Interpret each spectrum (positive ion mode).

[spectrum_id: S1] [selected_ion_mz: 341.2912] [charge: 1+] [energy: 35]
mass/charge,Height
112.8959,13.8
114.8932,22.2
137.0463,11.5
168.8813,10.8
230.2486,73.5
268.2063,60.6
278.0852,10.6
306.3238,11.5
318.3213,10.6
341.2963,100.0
By mass alone: 137.0463 C5H5N4O+. Elutes at 3.2 min.

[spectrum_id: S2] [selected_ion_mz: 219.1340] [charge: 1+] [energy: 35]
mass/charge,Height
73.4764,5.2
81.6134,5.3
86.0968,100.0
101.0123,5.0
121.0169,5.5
The ion is C9H19N2O4+. Likely class: Carboxylic acids and derivatives. Confidence 0.98. Elutes at 3.2 min.
Fragment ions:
- 86.0968 C5H12N+

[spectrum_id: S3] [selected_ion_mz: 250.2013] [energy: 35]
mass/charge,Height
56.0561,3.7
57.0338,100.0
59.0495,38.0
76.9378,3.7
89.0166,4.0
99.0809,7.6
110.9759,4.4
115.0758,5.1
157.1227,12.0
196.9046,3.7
Best ion formula, uncertain: C12H28NO4+. Confidence 0.67. Elutes at 3.2 min.
Fragment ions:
- 57.0338 C3H5O+
- 59.0495 C3H7O+
- 99.0809 C6H11O+
- 115.0758 C6H11O2+
- 157.1227 C9H17O2+
Structure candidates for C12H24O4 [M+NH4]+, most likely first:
- C=CCOCC(C)OCC(C)OCC(C)O: 31%
- 2-[2-(2-prop-2-enoxypropoxy)propoxy]propan-1-ol, C=CCOC(C)COC(C)COC(C)CO: 5%
- other: 64%

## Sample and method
Sample origin: Vibrio cholerae
Mass spectrometer: Thermo Fusion Orbitrap
Method: hilic pos
Genotype: wild type
Strain: N16961 background
Material: bacterial cells
Sample metadata: sample source: Bacterial origin
Data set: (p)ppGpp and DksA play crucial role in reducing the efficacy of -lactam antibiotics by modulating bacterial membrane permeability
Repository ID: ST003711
